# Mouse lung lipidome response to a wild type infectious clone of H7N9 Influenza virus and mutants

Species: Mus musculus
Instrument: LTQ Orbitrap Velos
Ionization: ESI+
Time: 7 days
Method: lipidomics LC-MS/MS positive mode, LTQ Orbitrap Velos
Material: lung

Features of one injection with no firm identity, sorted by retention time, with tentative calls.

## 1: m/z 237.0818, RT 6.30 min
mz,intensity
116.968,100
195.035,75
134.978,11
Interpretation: Probably not a sample metabolite as such: calcium adduct ion, CaC8H21O3S+.

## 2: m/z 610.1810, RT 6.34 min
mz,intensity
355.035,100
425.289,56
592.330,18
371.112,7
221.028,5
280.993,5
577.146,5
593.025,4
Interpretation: Reads as siloxane background ion. A better scan would help confirm this.

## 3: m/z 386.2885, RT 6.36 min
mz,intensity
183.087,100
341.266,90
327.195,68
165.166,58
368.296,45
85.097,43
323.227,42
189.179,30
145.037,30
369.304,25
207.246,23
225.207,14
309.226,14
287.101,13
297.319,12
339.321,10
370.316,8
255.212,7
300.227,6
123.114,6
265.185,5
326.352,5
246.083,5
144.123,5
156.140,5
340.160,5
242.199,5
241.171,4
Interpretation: Tentative composition C21H40NO5+. A better scan would help confirm this. Some main peaks are unassigned, so the spectrum may be mixed.

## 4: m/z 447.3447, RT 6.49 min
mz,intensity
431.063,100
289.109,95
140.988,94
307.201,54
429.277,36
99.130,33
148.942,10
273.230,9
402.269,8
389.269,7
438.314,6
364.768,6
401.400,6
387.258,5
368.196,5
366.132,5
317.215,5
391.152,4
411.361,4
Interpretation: Tentative composition C28H47O4+. A better scan would help confirm this. Some main peaks are unassigned, so the spectrum may be mixed.

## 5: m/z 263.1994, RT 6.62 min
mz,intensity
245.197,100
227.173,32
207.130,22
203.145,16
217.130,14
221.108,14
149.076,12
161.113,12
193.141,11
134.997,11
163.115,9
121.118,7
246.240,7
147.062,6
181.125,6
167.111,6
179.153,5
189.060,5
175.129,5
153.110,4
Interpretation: Ion formula C17H27O2+; adduct and structure open. A better scan would help confirm this. Some main peaks are unassigned, so the spectrum may be mixed.

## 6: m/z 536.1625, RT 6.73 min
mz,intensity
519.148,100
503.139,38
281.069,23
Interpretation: Reads as siloxane background ion. A better scan would help confirm this.

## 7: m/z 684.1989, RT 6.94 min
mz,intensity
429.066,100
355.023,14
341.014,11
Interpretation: Reads as siloxane background ion. A better scan would help confirm this.

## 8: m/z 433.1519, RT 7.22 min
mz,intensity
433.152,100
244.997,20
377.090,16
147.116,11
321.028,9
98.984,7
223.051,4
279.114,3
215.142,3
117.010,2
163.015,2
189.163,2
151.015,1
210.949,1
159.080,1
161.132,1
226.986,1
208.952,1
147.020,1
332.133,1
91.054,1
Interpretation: Neutral losses: C4H8 to 377.090. Fragments with one fitting formula: 161.132 C12H17+, 147.116 C11H15+. Candidate ion formulas, none certain: C24H27NaO4P+, score 0.09. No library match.

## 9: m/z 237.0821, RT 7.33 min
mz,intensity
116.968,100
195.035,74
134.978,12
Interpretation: Probably not a sample metabolite as such: calcium adduct ion, CaC8H21O3S+.

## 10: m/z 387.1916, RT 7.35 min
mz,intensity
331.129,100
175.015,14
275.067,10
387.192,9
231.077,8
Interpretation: Neutral losses: C4H8 to 331.129. Candidate ion formulas, none certain: C19H32O6P+, score 0.19. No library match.

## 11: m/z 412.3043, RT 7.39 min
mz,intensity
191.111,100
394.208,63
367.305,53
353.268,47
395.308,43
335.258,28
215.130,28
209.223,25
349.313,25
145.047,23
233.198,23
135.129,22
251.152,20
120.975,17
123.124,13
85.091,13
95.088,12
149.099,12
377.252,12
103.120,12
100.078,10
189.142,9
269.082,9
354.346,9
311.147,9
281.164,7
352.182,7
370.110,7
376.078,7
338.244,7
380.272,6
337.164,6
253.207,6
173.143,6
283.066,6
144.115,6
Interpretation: Tentative composition C23H42NO5+. A better scan would help confirm this.

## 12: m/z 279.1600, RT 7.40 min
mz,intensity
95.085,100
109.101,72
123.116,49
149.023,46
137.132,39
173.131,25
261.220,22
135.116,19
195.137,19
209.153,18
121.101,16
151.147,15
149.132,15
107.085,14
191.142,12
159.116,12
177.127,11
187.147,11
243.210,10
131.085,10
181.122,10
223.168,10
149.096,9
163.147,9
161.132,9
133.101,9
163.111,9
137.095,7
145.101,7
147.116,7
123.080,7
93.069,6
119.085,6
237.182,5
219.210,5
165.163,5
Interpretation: Fragments with one fitting formula: 173.131 C13H17+, 163.147 C12H19+, 163.111 C11H15O+, 161.132 C12H17+, 159.116 C12H15+, 151.147 C11H19+, 149.132 C11H17+, 149.096 C10H13O+, 147.116 C11H15+, 145.101 C11H13+, 137.132 C10H17+, 135.116 C10H15+, 133.101 C10H13+, 131.085 C10H11+, 123.116 C9H15+, 123.080 C8H11O+, 121.101 C9H13+, 119.085 C9H11+, 109.101 C8H13+, 107.085 C8H11+, 95.085 C7H11+, 93.069 C7H9+. Candidate ion formulas, none certain: C13H27O4S+, score 0.28. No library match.

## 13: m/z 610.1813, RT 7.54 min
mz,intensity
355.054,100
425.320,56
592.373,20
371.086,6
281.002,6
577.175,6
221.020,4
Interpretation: Reads as siloxane background ion. A better scan would help confirm this.

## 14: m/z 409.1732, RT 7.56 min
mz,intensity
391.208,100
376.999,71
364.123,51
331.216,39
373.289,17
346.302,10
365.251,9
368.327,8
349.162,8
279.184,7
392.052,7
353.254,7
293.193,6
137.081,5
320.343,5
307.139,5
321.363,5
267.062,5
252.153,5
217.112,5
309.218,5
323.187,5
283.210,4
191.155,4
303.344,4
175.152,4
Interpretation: Tentative composition C23H25N2O5+. A better scan would help confirm this. Some main peaks are unassigned, so the spectrum may be mixed.

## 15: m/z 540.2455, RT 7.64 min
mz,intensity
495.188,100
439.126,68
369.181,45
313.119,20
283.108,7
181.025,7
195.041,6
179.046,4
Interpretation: Neutral losses: C2H7N to 495.188. Candidate ion formulas, none certain: C28H40NNaO6P+, score 0.14. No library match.

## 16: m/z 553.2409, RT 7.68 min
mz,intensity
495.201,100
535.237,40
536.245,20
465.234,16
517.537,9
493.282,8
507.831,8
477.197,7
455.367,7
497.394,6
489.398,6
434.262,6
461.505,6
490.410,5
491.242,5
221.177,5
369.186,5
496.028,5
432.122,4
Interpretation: Tentatively DDR1-IN-1, CCN1CCN(Cc2ccc(C(=O)Nc3ccc(C)c(Oc4ccc5c(c4)CC(=O)N5)c3)cc2C(F)(F)F)CC1 (C30H31F3N4O3, [M+H]+). A better scan would help confirm this.
Structure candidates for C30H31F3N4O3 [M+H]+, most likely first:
- DDR1-IN-1, CCN1CCN(Cc2ccc(C(=O)Nc3ccc(C)c(Oc4ccc5c(c4)CC(=O)N5)c3)cc2C(F)(F)F)CC1 0.52
- not listed 0.48
Peak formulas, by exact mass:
- m/z 477.197 C28H27F2N2O3+ (C2H5FN2 lost)
- m/z 221.177 C9H22FN4O+
